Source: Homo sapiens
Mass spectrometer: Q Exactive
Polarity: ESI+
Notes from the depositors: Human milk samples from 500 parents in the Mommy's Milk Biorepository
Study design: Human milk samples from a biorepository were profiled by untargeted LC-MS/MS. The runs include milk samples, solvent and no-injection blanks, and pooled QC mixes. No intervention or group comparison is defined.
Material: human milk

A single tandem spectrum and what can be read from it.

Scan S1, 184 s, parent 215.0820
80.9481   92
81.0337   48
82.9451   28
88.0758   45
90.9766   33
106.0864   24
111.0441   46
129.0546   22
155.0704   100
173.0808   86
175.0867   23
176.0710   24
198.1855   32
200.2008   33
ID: Composition C12H11N2O2+; not identified further. A better scan would help confirm this. Some main peaks are unassigned, so the spectrum may be mixed.
